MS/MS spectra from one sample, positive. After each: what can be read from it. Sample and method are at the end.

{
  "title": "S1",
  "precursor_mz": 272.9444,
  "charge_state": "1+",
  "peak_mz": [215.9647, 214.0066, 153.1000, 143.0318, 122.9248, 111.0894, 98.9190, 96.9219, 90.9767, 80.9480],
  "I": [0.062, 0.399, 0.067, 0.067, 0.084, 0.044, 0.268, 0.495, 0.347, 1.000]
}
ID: Reads as inorganic or metal-containing ion. Retention time: 14 s.

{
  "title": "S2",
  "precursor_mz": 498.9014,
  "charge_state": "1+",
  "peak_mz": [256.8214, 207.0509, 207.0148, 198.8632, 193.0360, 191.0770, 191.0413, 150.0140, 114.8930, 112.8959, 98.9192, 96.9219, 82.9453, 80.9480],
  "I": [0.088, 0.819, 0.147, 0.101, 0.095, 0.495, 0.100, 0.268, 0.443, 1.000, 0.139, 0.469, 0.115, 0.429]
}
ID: Formula: undetermined. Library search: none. Retention time: 15 s.

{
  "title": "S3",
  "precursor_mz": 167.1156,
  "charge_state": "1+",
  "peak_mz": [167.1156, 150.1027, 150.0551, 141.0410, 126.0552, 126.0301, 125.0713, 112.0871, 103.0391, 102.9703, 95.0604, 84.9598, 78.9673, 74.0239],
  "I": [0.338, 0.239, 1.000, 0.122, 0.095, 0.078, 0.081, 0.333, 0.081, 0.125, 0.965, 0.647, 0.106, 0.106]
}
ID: Ion formula C7H16N2NaO+; adduct and structure open. This ion alone may not settle the call. Retention time: 18 s.

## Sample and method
Sample origin: Homo sapiens
Acquired on: Q Exactive
Study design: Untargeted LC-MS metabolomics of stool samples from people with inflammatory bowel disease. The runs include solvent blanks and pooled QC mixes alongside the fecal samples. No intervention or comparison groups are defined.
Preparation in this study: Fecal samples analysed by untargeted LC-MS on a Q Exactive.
Material: feces
Clinical group: inflammatory bowel disease
Study: IBD Stool Samples Metabolomics
